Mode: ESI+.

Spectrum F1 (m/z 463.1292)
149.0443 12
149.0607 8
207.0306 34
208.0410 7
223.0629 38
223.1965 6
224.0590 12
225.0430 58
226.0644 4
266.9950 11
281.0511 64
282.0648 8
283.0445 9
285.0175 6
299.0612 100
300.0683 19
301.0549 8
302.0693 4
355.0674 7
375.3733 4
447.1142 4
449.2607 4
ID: No formula scored well. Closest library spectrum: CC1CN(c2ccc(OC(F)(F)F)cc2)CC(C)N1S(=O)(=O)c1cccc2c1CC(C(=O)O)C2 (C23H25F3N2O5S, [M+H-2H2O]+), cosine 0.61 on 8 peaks; too weak to name it. Elutes at 428 s.

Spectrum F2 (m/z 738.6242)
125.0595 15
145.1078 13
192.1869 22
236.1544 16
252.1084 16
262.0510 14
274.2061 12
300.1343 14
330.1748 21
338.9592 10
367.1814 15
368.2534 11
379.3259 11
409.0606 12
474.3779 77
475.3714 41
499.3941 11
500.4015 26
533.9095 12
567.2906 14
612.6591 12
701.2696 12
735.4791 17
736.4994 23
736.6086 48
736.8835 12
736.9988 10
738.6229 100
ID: Best ion formula, uncertain: C44H84NO7+. Elutes at 434 s.

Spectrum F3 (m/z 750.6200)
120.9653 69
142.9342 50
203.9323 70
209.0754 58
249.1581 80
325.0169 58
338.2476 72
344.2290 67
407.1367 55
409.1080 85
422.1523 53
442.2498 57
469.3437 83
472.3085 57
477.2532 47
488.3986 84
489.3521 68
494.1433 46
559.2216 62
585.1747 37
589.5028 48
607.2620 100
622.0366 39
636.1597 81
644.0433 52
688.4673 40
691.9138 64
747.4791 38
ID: Best ion formula, uncertain: C45H84NO7+. This scan alone may not settle the call. Elutes at 442 s.

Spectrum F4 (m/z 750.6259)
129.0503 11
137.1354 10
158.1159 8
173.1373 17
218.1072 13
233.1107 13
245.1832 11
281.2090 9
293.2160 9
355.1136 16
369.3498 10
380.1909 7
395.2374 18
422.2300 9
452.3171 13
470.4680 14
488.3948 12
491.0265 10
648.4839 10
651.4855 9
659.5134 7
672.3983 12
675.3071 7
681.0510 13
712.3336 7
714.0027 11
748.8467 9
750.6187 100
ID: Best ion formula, uncertain: C45H84NO7+. This scan alone may not settle the call. Elutes at 442 s.

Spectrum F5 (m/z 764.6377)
142.0863 7 C7H12NO2+
162.1154 7
236.1454 11 C17H18N+
237.1579 10
309.1289 7
314.9786 8
318.0129 8
376.3245 8
378.2284 9 C21H32NO5+
423.3182 6
447.3204 7
482.3889 6
485.4063 8
498.3955 26
500.3967 14 C28H54NO6+
501.4048 8
502.4048 50 C32H54O4+•
503.4036 8
541.3875 7
549.2722 8
561.3542 8
566.1883 8
577.5213 20 C37H69O4+
585.3671 8
623.4786 9 C36H65NO7+•
686.8903 11
704.4448 6
764.6413 100 precursor
ID: Best ion formula, uncertain: C46H86NO7+. (p = 0.54). Elutes at 443 s.

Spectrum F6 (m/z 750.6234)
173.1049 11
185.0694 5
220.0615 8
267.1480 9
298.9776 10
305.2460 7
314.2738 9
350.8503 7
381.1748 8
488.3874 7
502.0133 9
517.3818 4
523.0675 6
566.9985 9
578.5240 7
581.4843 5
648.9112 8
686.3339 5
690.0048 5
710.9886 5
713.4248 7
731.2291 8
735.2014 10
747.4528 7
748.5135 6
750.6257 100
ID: Best ion formula, uncertain: C45H84NO7+. Elutes at 443 s.

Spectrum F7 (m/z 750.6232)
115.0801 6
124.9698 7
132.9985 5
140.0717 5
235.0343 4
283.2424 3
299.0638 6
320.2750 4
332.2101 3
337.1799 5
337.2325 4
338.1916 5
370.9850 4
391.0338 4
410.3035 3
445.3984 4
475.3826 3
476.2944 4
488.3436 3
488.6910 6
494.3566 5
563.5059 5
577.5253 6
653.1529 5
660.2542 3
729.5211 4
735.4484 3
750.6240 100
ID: Best ion formula, uncertain: C45H84NO7+. This scan alone may not settle the call. Elutes at 453 s.

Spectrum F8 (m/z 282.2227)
116.1081 4
121.1026 5
134.0977 43 C9H12N+
136.1140 6
148.1070 4
210.1297 3
211.1319 20
235.2379 2
282.2217 100 precursor
ID: [M+H]+ of C20H27N; best candidate, uncertain: DBDPA, CC(C)(C)c1ccc(Nc2ccc(C(C)(C)C)cc2)cc1. (p = 0.51). Elutes at 458 s.
Ranked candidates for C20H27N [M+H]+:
DBDPA, CC(C)(C)c1ccc(Nc2ccc(C(C)(C)C)cc2)cc1, p=51%
N-phenyl-4-(2,4,4-trimethylpentan-2-yl)aniline, CC(C)(C)CC(C)(C)c1ccc(Nc2ccccc2)cc1, p=10%
other, p=39%

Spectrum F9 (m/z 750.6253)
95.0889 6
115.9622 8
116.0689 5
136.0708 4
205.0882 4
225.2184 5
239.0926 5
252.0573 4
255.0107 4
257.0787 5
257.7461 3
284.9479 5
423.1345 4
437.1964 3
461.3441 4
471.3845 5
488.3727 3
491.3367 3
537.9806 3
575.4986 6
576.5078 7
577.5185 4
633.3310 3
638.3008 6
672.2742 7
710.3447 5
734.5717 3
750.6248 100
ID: Best ion formula, uncertain: C45H84NO7+. This scan alone may not settle the call. Elutes at 462 s.

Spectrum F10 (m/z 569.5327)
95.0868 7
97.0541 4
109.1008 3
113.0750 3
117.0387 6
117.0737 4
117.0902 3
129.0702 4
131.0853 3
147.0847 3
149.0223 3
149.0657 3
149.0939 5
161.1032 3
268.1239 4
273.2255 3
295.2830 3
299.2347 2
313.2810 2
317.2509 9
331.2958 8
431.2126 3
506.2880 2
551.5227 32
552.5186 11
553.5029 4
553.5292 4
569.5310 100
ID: Losses from the precursor: H2O to 551.5227. By mass alone: 131.0853 C10H11+, 129.0702 C10H9+, 95.0868 C7H11+. No formula scored well. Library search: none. Elutes at 463 s.

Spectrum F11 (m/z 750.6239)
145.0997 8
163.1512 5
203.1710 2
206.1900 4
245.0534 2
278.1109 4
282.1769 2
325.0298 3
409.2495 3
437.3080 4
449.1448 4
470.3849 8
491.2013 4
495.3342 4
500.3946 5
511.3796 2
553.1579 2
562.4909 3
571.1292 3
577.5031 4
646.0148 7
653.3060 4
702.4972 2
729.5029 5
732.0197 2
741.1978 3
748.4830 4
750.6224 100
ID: Best ion formula, uncertain: C45H84NO7+. Elutes at 466 s.

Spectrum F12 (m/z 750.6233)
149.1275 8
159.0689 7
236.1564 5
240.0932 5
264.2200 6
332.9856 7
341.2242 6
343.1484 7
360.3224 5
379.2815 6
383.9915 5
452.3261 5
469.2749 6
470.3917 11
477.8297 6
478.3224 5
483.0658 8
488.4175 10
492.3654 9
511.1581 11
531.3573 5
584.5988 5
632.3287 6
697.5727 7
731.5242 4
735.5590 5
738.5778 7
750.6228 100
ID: Best ion formula, uncertain: C45H84NO7+. Elutes at 467 s.

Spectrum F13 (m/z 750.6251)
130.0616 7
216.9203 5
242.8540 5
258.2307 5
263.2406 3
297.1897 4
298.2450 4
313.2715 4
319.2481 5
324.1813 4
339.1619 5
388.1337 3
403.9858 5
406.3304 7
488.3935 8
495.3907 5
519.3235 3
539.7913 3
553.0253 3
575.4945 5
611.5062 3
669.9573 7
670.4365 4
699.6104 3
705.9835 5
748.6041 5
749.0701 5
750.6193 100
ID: Best ion formula, uncertain: C45H84NO7+. Elutes at 470 s.

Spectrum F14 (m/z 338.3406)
109.1009 10 C8H13+
130.1274 4
193.1643 6
224.1251 4
238.1716 6
256.2649 100 C16H34NO+ (loss of C6H10)
257.2673 34
258.2321 6
279.1331 5
280.1745 6
338.3402 22 precursor
ID: Best ion formula, uncertain: C22H44NO+. (p = 0.82). Elutes at 500 s.
Ranked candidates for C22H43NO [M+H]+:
N-cyclohexylhexadecanamide, CCCCCCCCCCCCCCCC(=O)NC1CCCCC1, p=22%
other, p=78%

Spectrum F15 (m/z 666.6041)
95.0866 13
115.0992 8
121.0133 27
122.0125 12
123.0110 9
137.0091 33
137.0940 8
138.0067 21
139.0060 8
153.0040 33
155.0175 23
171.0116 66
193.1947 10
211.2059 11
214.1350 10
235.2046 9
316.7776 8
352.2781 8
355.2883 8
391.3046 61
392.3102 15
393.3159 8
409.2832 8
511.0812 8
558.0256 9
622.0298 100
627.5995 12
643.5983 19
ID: Best ion formula, uncertain: C41H80NO5+. Much of the strong signal is not assigned to this ion. Elutes at 501 s.

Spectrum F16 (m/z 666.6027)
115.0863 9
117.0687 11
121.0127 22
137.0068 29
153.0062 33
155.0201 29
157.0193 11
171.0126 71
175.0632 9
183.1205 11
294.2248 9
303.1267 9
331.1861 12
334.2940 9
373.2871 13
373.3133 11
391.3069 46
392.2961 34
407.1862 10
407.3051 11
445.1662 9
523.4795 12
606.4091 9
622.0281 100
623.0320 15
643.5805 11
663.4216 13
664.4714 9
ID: Best ion formula, uncertain: C41H80NO5+. Much of the strong signal is not assigned to this ion. Elutes at 502 s.

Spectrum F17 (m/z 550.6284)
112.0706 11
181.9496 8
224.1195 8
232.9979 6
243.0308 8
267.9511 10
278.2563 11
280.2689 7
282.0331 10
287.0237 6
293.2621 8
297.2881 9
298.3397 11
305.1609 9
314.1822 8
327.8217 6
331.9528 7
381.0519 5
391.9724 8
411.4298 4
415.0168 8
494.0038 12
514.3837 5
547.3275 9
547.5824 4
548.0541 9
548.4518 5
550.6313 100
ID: Best ion formula, uncertain: C38H80N+. Elutes at 512 s.

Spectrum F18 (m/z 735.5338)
102.0577 38
117.0910 100 C6H13O2+
125.0974 24 C8H13O+
157.1160 22
164.0084 26 C6H5NaO4+•
175.1340 88 C9H19O3+
177.1389 39
233.1735 38 C12H25O4+
285.8168 21
324.2194 21
325.2711 57 C18H38NaO3+
393.2618 22
428.9613 30
433.2950 25
451.2847 20 C22H44O7P+
456.3719 21
474.3801 49
475.3829 20
481.3785 27
563.4863 24
565.1968 30
591.5536 21
593.5505 24
600.4913 24
687.3444 26
697.4363 28
720.5343 30
732.7244 30
ID: Best ion formula, uncertain: C41H77NaO7P+. Another ion of the same compound would help confirm this. (p = 0.51). Elutes at 513 s.

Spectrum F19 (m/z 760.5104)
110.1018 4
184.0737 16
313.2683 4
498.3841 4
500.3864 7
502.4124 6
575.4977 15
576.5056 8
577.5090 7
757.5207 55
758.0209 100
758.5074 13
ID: Best ion formula, uncertain: C40H75NO10P+. Much of the strong signal is not assigned to this ion. Elutes at 513 s.

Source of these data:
Mass spectrometer: maXis
Method: UPLC C18 reversed phase, maXis Q-TOF, ESI positive
Run type: blank
Data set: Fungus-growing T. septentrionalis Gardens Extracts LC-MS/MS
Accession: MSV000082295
